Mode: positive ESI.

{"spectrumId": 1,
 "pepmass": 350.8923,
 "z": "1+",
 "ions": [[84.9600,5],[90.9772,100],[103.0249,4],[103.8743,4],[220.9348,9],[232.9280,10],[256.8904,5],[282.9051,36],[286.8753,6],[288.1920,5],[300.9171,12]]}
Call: Likely inorganic or metal-containing ion. Eluted at 846 s.

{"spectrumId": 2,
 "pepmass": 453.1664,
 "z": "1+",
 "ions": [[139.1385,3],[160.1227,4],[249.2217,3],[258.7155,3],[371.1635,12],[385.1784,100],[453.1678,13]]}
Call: Ranked ion formulas (unconfirmed): C22H30O8P+ (73% of fragment height); C19H30N2NaO7S+ (83% of fragment height). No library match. Eluted at 782 s.

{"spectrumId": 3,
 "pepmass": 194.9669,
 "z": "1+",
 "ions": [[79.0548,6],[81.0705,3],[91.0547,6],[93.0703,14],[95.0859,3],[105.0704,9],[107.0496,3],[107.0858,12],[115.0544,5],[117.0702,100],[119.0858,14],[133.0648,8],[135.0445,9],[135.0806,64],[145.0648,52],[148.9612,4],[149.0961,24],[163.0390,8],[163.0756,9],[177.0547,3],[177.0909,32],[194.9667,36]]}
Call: No confident formula. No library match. Eluted at 53 s.

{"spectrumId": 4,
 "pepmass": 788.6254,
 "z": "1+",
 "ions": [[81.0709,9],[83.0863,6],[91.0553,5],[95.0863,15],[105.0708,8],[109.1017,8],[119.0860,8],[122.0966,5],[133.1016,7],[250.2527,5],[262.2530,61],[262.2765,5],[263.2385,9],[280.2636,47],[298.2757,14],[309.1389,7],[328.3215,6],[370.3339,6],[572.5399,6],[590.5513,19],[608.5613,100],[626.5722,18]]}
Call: Tentatively the lipid HexCer 38:1;O4 (C44H85NO10, [M+H]+). Eluted at 720 s.
Assigned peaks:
  81.0709 = C6H9+
  83.0863 = C6H11+
  91.0553 = C7H7+
  95.0863 = C7H11+
  105.0708 = C8H9+
  109.1017 = C8H13+
  119.0860 = C9H11+
  122.0966 = C8H12N+
  133.1016 = C10H13+
  250.2527 = C17H32N+
  262.2530 = C18H32N+
  263.2385 = C18H31O+
  280.2636 = C18H34NO+
  298.2757 = C18H36NO2+
  328.3215 = C20H42NO2+
  370.3339 = C22H44NO3+
  590.5513 = C38H72NO3+
  608.5613 = C38H74NO4+
  626.5722 = C38H76NO5+

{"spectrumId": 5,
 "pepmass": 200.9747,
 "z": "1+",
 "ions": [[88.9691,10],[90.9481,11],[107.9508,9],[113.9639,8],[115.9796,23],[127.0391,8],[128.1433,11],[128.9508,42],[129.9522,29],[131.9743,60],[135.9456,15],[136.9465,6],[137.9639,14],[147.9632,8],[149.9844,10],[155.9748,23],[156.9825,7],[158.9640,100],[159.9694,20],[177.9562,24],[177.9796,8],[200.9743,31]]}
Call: Likely inorganic or metal-containing ion. Eluted at 76 s.

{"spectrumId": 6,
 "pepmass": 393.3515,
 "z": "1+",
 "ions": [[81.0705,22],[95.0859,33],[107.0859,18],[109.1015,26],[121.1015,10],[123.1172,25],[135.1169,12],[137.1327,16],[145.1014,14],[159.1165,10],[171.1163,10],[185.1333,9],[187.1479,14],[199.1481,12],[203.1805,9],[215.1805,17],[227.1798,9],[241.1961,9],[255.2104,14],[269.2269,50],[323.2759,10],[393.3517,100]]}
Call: Ion formula probably C29H45+. Eluted at 387 s.
Assigned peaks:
  81.0705 = C6H9+
  95.0859 = C7H11+
  107.0859 = C8H11+
  109.1015 = C8H13+
  121.1015 = C9H13+
  123.1172 = C9H15+
  135.1169 = C10H15+
  137.1327 = C10H17+
  145.1014 = C11H13+
  159.1165 = C12H15+
  185.1333 = C14H17+
  187.1479 = C14H19+
  199.1481 = C15H19+
  203.1805 = C15H23+
  215.1805 = C16H23+
  227.1798 = C17H23+
  241.1961 = C18H25+
  269.2269 = C20H29+
  393.3517 = precursor

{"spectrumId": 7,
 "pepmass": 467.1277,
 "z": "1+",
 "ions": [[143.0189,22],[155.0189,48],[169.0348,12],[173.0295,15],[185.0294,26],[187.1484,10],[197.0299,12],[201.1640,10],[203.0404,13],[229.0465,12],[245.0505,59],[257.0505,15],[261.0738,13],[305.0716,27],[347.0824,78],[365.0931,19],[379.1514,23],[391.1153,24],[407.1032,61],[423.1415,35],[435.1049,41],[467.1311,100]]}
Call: No confident formula. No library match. Eluted at 65 s.

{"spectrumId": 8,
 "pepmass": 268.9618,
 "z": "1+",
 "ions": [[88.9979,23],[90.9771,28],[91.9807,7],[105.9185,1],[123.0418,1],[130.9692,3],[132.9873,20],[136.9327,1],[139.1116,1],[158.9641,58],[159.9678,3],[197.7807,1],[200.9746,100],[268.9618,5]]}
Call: Likely inorganic or metal-containing ion. Eluted at 757 s.

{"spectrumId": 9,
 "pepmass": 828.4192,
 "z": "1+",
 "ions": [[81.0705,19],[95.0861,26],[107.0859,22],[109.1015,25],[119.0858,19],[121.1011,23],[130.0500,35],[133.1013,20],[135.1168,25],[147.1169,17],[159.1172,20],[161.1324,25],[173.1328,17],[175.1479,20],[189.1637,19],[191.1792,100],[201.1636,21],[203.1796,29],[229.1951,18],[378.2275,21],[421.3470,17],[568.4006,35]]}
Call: C41H66NO14S+; most likely C41H65NO14S as [M+H]+. No structure assigned. Eluted at 320 s.
Assigned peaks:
  81.0705 = C6H9+
  95.0861 = C7H11+
  107.0859 = C8H11+
  109.1015 = C8H13+
  119.0858 = C9H11+
  121.1011 = C9H13+
  130.0500 = C5H8NO3+
  133.1013 = C10H13+
  135.1168 = C10H15+
  147.1169 = C11H15+
  159.1172 = C12H15+
  161.1324 = C12H17+
  173.1328 = C13H17+
  175.1479 = C13H19+
  189.1637 = C14H21+
  191.1792 = C14H23+
  201.1636 = C15H21+
  203.1796 = C15H23+
  229.1951 = C17H25+
  421.3470 = C30H45O+

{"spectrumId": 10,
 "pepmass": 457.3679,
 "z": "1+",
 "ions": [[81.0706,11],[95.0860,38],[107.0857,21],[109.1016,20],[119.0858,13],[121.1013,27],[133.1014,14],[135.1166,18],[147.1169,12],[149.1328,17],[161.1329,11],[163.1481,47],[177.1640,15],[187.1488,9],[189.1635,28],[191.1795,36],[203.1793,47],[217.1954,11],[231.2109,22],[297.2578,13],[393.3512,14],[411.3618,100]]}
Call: C30H49O3+; most likely C30H48O3 as [M+H]+. No structure assigned. Class: Prenol lipids. Eluted at 411 s.
Ranked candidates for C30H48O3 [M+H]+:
  Oleanolic acid, CC1(C)CCC2(C(=O)O)CCC3(C)C(=CCC4C5(C)CCC(O)C(C)(C)C5CCC43C)C2C1: 0.30
  Ursolic acid, CC1CCC2(C(=O)O)CCC3(C)C(=CCC4C5(C)CCC(O)C(C)(C)C5CCC43C)C2C1C: 0.15
  CC(C)=C1CCC2(C(=O)O)CCC3(C)C(CCC4C5(C)CCC(O)C(C)(C)C5CCC43C)C12: 0.08
  28-oxoallobetulin, CC1(C)CCC23CCC4(C)C(CCC5C6(C)CCC(O)C(C)(C)C6CCC54C)C2C1OC3=O: 0.04
  Maprounic acid, CC1(C)CCC2(C(=O)O)CC=C3C(C)(CCC4C3(C)CCC3C(C)(C)C(O)CCC43C)C2C1: 0.03
  something else: 0.40
Assigned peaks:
  81.0706 = C6H9+
  95.0860 = C7H11+
  107.0857 = C8H11+
  109.1016 = C8H13+
  119.0858 = C9H11+
  121.1013 = C9H13+
  133.1014 = C10H13+
  135.1166 = C10H15+
  147.1169 = C11H15+
  149.1328 = C11H17+
  161.1329 = C12H17+
  163.1481 = C12H19+
  177.1640 = C13H21+
  187.1488 = C14H19+
  189.1635 = C14H21+
  191.1795 = C14H23+
  203.1793 = C15H23+
  217.1954 = C16H25+
  231.2109 = C17H27+
  297.2578 = C22H33+

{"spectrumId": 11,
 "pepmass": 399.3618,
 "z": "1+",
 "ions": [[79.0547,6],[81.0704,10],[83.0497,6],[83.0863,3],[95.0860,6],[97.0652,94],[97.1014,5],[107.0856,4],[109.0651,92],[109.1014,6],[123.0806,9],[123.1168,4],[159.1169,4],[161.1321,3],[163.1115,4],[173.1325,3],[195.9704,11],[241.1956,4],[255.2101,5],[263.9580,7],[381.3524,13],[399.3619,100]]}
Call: C28H47O+; most likely C28H46O as [M+H]+. No structure assigned. Class: Steroids and steroid derivatives. Eluted at 759 s.
Ranked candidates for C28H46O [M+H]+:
  campest-4-en-3-one, CC(C)C(C)CCC(C)C1CCC2C3CCC4=CC(=O)CCC4(C)C3CCC12C: 0.30
  CCC(C)CCCC(C)C1CCC2C3CCC4=CC(=O)CCC4(C)C3CCC12C: 0.03
  something else: 0.67
Assigned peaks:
  79.0547 = C6H7+
  81.0704 = C6H9+
  83.0497 = C5H7O+
  95.0860 = C7H11+
  97.0652 = C6H9O+
  97.1014 = C7H13+
  109.0651 = C7H9O+
  109.1014 = C8H13+
  123.0806 = C8H11O+
  123.1168 = C9H15+
  159.1169 = C12H15+
  163.1115 = C11H15O+
  241.1956 = C18H25+
  381.3524 = C28H45+ loss of H2O
  399.3619 = precursor

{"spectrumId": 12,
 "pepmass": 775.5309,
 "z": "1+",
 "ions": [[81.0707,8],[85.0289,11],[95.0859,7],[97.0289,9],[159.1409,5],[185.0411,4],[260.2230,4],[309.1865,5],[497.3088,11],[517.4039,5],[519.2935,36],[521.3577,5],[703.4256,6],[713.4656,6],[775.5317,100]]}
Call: No confident formula. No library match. Eluted at 699 s.

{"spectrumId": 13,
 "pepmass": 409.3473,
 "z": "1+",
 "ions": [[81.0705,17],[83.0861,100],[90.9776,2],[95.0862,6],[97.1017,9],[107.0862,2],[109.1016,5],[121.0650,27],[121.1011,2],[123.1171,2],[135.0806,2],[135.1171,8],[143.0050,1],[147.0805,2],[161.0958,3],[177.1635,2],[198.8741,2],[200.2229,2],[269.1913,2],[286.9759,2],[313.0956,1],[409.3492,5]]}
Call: Tentatively CCC(C=CC(C)C1CCC2C3CCC4=CC(=O)C=CC4(C)C3CCC12C)C(C)C (C29H44O, [M+H]+). Class: Steroids and steroid derivatives. Eluted at 714 s.
Ranked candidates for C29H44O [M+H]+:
  CCC(C=CC(C)C1CCC2C3CCC4=CC(=O)C=CC4(C)C3CCC12C)C(C)C: 0.53
  CCC(C=CC(C)C1CCC2C3CCC4=CC=CC(=O)C4(C)C3CCC12C)C(C)C: 0.07
  CCC(C=CC(C)C1CCC2C3CC(=O)C4=CC=CCC4(C)C3CCC12C)C(C)C: 0.04
  something else: 0.36
Assigned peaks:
  81.0705 = C6H9+
  83.0861 = C6H11+
  95.0862 = C7H11+
  97.1017 = C7H13+
  109.1016 = C8H13+
  121.0650 = C8H9O+
  135.1171 = C10H15+
  409.3492 = precursor

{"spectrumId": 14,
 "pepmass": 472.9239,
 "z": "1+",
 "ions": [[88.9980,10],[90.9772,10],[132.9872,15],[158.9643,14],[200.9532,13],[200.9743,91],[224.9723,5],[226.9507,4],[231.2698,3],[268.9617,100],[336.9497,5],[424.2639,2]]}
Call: Likely inorganic or metal-containing ion. Eluted at 776 s.

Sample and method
Sample origin: Stachytarpheta cayennensis
MS platform: Q Exactive
Run details: material: plant; extract: methanol-water (4:1); latitude and longitude as deposited: 21.62 N, 158.02 W; method: C18 reverse phase, positive mode, Q Exactive
Project: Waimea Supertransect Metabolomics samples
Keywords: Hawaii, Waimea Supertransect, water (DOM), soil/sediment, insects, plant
